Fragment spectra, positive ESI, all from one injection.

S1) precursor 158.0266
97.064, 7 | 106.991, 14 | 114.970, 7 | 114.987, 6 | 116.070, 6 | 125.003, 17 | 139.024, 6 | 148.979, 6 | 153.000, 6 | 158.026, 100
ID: Tentative composition C6H8NO2S+. The call may need more than this one scan. Observed at 0.8 min.

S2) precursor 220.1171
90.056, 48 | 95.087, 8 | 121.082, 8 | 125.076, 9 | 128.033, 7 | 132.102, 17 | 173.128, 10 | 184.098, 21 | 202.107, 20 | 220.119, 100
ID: Neutral losses: H2O to 202.107. Fragments with one fitting formula: 132.102 C6H14NO2+. No confident formula. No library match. Observed at 0.9 min.

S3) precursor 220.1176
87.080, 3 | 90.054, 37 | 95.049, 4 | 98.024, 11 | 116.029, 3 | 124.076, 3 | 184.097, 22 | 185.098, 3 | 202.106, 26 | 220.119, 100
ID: Neutral losses: H2O to 202.106, 2 H2O to 184.097. Fragments with one fitting formula: 90.054 C3H8NO2+. No confident formula. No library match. Observed at 0.9 min.

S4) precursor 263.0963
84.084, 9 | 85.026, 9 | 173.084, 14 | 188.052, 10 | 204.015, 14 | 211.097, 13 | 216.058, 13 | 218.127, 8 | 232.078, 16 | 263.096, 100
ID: [M+H]+ of C12H14N4OS, probably Thiochrome, CC1=C(CCO)SC2=Nc3nc(C)ncc3CN21. Observed at 1.0 min.

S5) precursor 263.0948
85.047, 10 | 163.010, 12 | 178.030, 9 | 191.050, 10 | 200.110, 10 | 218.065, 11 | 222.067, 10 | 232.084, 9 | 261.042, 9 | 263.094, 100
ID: Composition C12H15N4OS+; not identified further. This scan alone may not settle the call. Observed at 1.0 min.

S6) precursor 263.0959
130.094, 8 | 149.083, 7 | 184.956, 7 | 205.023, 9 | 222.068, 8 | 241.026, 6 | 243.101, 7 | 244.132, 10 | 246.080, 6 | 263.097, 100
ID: Tentative composition C12H15N4OS+. Observed at 1.0 min.

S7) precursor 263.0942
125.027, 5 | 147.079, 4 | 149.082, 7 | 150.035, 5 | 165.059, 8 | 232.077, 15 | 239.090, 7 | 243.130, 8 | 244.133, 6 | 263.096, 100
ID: Composition C12H15N4OS+; not identified further. This scan alone may not settle the call. Observed at 1.1 min.

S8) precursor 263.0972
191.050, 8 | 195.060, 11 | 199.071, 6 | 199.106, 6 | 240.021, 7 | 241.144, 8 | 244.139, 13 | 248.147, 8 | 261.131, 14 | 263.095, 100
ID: Composition C12H15N4OS+; not identified further. This scan alone may not settle the call. Observed at 1.1 min.

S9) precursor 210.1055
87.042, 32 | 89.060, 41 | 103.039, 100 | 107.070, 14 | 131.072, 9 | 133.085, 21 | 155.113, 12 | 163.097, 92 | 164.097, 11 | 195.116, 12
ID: No confident formula. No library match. Observed at 1.1 min.

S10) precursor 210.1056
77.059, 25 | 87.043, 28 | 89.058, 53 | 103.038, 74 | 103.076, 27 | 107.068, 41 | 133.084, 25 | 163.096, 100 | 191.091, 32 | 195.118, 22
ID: Fragments with one fitting formula: 103.038 C4H7O3+. No confident formula. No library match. Observed at 1.2 min.

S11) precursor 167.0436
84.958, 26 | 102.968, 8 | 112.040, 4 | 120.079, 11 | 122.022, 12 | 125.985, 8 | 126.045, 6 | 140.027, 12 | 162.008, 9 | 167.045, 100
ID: Neutral losses: CH3NO to 122.022. Fragments with one fitting formula: 112.040 C5H6NO2+. No confident formula. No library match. Observed at 1.2 min.

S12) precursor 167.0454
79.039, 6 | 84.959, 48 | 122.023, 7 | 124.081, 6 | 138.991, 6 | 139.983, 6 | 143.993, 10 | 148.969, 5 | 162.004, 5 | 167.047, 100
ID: Neutral losses: CH3NO to 122.023. Fragments with one fitting formula: 79.039 C2H7O3+. No confident formula. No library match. Observed at 1.2 min.

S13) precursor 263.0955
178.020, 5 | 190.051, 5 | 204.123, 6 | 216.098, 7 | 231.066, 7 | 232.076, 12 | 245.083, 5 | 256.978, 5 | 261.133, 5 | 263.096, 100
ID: Tentative composition C12H15N4OS+. Observed at 1.2 min.

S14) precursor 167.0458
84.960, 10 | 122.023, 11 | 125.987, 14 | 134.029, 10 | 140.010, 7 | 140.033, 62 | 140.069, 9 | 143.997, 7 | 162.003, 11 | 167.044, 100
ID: Likely formula C7H6N2O3 ([M+H]+, ion C7H7N2O3+). This scan alone may not settle the call. Observed at 1.2 min.
Candidates for C7H6N2O3 [M+H]+, with the chance of each: 9% 6-carbamoylpyridine-2-carboxylic acid, NC(=O)c1cccc(C(=O)O)n1 | 6% 2-carbamoylpyridine-4-carboxylic acid, NC(=O)c1cc(C(=O)O)ccn1 | 85% something else
Assigned peaks: 122.023 = C6H4NO2+ (loss of CH3NO) | 140.033 = C6H6NO3+ (loss of HCN) | 167.044 = C7H7N2O3+ (precursor)

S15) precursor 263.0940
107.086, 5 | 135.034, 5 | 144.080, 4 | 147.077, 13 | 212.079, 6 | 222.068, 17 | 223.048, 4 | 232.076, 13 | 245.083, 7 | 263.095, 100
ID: Neutral losses: H2O to 245.083. Fragments with one fitting formula: 144.080 C10H10N+, 107.086 C8H11+. No confident formula. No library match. Observed at 1.3 min.

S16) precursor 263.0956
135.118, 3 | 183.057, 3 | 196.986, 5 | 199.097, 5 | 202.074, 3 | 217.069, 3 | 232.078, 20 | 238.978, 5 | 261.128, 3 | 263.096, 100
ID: Tentatively Thiochrome, CC1=C(CCO)SC2=Nc3nc(C)ncc3CN21 (C12H14N4OS, [M+H]+). Observed at 1.3 min.

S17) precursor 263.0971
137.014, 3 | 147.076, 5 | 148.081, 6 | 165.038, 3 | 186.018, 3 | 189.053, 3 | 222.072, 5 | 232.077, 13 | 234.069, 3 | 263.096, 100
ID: Tentative composition C12H15N4OS+. This scan alone may not settle the call. Observed at 1.3 min.

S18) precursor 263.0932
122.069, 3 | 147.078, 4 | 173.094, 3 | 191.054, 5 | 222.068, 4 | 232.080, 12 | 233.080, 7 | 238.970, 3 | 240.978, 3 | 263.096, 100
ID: No confident formula. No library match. Observed at 1.3 min.

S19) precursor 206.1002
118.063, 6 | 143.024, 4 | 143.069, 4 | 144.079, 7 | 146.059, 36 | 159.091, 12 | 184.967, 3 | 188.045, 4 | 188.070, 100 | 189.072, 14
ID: [M+H]+ of C11H12N2O2, probably Tryptophan, NC(Cc1c[nH]c2ccccc12)C(=O)O. Class: Indoles and derivatives. What was isolated is the M+1 isotope of that ion. Observed at 1.6 min.

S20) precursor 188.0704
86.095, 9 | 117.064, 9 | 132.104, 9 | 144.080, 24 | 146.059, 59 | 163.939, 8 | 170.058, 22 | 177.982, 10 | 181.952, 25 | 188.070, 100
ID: Composition C11H10NO2+; not identified further. Observed at 1.7 min.

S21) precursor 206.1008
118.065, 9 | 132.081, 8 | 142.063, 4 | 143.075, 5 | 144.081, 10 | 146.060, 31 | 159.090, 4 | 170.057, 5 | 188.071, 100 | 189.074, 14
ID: [M+H]+ of C11H12N2O2, probably Tryptophan, NC(Cc1c[nH]c2ccccc12)C(=O)O. Class: Indoles and derivatives. What was isolated is the M+1 isotope of that ion. Observed at 1.7 min.

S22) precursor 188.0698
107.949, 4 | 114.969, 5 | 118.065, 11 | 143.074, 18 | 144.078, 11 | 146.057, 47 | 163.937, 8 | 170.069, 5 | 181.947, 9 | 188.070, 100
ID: Composition C11H10NO2+; not identified further. Observed at 1.7 min.

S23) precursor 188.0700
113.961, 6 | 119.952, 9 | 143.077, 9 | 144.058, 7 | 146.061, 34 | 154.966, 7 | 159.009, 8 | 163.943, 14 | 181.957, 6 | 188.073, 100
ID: No confident formula. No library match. Observed at 1.8 min.

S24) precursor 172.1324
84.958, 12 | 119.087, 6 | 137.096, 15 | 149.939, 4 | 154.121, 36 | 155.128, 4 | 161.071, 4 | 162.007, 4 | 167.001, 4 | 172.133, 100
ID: Tentatively gabapentin, NCC1(CC(=O)O)CCCCC1 or a related isomer (C9H17NO2, [M+H]+). Observed at 1.8 min.
Candidates for C9H17NO2 [M+H]+, with the chance of each: 39% gabapentin, NCC1(CC(=O)O)CCCCC1 | 61% something else
Assigned peaks: 137.096 = C9H13O+ (loss of H2O + NH3) | 154.121 = C9H16NO+ (loss of H2O) | 172.133 = C9H18NO2+ (precursor)

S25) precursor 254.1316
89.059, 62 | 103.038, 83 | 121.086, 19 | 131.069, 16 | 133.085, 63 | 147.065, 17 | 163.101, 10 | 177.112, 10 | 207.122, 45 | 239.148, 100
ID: No confident formula. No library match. Observed at 1.9 min.

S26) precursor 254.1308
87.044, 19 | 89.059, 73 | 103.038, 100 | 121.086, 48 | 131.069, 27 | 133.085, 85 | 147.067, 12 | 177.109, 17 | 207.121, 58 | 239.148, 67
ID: No confident formula. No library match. Observed at 1.9 min.

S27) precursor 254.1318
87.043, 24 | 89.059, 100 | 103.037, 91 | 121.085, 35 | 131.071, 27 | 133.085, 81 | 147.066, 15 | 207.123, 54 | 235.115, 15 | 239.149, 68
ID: Fragments with one fitting formula: 89.059 C4H9O2+. Commonly read as 89.059 (polyethylene glycol unit), though other structures fit. No confident formula. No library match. Observed at 1.9 min.

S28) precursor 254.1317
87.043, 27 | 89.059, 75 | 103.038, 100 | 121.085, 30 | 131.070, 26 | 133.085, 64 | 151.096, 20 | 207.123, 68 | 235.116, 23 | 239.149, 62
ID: Fragments with one fitting formula: 87.043 C4H7O2+. No confident formula. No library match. Observed at 2.0 min.

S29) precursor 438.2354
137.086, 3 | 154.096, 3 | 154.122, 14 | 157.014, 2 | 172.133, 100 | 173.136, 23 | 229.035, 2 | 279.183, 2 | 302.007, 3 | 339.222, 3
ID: Fragments with one fitting formula: 172.133 C9H18NO2+, 154.122 C9H16NO+. No confident formula. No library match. Observed at 2.0 min.

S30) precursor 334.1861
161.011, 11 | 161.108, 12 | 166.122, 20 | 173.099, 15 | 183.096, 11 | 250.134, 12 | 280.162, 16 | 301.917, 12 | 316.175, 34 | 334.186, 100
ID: Composition C15H28NO7+; not identified further. This scan alone may not settle the call. Observed at 2.0 min.

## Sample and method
Sample origin: Homo sapiens
MS platform: maXis impact HD
Method: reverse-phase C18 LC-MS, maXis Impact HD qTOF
Extract: 90% ethanol-water
Material: stool (fecal swab)
Project: American Gut Phase 1 - Metabolomics
MassIVE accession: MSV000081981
